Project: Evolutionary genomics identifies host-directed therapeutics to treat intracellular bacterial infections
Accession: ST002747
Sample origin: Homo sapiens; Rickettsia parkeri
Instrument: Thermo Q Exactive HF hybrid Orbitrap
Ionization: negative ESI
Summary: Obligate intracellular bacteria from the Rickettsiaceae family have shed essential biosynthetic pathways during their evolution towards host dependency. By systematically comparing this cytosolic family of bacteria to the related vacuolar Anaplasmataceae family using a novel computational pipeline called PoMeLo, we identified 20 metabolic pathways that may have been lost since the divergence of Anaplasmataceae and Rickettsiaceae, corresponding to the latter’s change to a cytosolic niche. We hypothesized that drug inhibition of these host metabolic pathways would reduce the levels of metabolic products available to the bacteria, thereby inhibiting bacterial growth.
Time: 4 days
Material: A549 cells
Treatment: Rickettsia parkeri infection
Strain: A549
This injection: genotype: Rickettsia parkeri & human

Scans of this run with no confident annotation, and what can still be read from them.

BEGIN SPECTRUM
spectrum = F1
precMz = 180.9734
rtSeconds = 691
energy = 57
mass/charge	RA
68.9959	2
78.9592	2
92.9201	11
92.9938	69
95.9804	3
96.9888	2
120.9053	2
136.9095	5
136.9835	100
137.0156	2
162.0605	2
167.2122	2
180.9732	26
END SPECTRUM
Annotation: Reads as inorganic or metal-containing ion.

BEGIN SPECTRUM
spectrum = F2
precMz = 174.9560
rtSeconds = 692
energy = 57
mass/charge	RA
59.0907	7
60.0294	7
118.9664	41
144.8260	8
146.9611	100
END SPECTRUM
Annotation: Reads as inorganic or metal-containing ion.

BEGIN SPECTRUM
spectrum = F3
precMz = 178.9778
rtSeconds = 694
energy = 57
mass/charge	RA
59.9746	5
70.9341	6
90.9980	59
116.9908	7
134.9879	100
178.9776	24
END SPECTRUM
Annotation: Reads as inorganic or metal-containing ion. This scan alone may not settle the call.

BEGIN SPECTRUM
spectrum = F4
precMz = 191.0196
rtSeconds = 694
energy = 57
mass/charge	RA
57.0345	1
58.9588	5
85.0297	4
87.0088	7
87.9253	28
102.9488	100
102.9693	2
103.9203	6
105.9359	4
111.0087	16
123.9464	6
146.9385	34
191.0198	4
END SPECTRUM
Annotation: The ion is C6H7O7-. Some main peaks are unassigned, so the spectrum may be mixed. The spectrum may be mixed.

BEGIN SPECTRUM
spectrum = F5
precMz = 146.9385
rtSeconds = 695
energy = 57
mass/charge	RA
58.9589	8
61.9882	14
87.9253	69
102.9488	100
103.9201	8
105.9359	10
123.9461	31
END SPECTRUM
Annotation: Reads as inorganic or metal-containing ion.

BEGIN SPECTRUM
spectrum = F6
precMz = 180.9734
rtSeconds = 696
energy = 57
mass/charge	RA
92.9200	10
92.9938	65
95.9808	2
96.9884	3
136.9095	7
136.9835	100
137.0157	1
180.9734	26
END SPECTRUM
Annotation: Reads as inorganic or metal-containing ion.

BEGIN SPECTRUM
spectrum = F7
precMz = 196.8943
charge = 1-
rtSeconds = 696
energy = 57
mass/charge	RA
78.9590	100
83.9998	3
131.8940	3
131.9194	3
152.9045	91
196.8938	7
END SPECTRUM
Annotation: Reads as inorganic or metal-containing ion. This scan alone may not settle the call.

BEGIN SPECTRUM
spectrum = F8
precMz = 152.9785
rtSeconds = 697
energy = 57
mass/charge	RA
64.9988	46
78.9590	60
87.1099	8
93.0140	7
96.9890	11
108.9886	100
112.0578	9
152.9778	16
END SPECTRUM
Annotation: Reads as inorganic or metal-containing ion. This scan alone may not settle the call.

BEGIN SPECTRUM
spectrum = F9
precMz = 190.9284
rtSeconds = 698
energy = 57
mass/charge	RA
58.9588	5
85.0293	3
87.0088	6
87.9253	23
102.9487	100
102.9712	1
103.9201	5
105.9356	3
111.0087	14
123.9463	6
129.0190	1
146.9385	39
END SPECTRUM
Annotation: Reads as inorganic or metal-containing ion.

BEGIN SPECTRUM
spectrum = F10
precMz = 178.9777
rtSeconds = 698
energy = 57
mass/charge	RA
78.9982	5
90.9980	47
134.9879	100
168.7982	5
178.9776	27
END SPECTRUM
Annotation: Reads as inorganic or metal-containing ion. This scan alone may not settle the call.

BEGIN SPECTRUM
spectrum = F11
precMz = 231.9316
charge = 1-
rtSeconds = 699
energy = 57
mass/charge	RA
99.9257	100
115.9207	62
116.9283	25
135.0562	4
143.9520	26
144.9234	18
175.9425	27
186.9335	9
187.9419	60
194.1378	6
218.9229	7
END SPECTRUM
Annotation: Reads as inorganic or metal-containing ion.

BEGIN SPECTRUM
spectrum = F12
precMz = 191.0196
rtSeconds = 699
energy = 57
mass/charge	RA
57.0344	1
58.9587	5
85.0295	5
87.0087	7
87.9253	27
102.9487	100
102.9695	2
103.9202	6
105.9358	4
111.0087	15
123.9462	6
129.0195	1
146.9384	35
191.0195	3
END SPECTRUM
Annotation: The ion is C6H7O7-. Some main peaks are unassigned, so the spectrum may be mixed. The spectrum may be mixed.

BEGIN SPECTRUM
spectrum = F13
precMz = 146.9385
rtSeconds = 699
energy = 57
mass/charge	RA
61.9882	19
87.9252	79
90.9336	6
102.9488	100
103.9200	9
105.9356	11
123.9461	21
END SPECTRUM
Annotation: Reads as inorganic or metal-containing ion.

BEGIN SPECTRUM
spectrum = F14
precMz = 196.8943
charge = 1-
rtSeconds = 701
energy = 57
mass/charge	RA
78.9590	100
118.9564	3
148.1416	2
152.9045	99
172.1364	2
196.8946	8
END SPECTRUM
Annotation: Reads as inorganic or metal-containing ion.

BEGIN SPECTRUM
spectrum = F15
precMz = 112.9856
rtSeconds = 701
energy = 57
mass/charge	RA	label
55.0742	3
56.9231	4
68.9957	100	CF3-
73.0380	3
112.9853	4	precursor
END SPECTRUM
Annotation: [M-H]- of C2HF3O2; best candidate, uncertain: Trifluoroacetic acid, O=C(O)C(F)(F)F. Class: Carboxylic acids and derivatives.
Candidates for C2HF3O2 [M-H]-, with the chance of each: Trifluoroacetic acid, O=C(O)C(F)(F)F (53%); 2,2-difluoro-2-hydroxyacetyl fluoride, O=C(F)C(O)(F)F (10%); 3,3,4-trifluorodioxetane, FC1OOC1(F)F (4%); none of these (33%)

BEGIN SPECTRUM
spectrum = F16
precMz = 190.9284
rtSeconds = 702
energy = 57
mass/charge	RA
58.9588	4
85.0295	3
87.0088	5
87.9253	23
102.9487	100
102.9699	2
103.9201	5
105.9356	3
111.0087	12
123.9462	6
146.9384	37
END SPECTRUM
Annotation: Reads as inorganic or metal-containing ion.

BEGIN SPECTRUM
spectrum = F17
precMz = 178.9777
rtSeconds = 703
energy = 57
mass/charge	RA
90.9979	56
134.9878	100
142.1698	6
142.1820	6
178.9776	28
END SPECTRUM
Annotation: Reads as inorganic or metal-containing ion. This scan alone may not settle the call.

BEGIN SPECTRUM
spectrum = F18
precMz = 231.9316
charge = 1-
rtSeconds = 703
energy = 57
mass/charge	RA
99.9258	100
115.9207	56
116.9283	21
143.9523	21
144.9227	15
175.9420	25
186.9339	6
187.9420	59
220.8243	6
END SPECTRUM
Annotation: Reads as inorganic or metal-containing ion.

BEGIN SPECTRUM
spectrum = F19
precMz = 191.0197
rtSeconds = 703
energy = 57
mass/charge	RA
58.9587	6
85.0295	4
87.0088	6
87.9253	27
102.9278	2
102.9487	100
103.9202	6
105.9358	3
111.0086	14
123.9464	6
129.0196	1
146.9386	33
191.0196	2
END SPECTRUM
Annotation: The ion is C6H7O7-. Some main peaks are unassigned, so the spectrum may be mixed. The spectrum may be mixed.

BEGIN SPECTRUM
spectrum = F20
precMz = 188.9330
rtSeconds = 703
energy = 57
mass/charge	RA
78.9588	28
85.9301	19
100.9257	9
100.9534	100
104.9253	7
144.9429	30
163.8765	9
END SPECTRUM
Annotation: Reads as inorganic or metal-containing ion.

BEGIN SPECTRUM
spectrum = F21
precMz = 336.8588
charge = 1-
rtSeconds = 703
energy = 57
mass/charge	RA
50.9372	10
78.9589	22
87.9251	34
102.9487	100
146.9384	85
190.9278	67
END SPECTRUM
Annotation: Reads as inorganic or metal-containing ion.

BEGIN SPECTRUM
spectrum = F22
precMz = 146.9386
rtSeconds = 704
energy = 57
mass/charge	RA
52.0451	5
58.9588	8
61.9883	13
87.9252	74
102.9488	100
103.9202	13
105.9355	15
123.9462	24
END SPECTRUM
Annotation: Reads as inorganic or metal-containing ion.
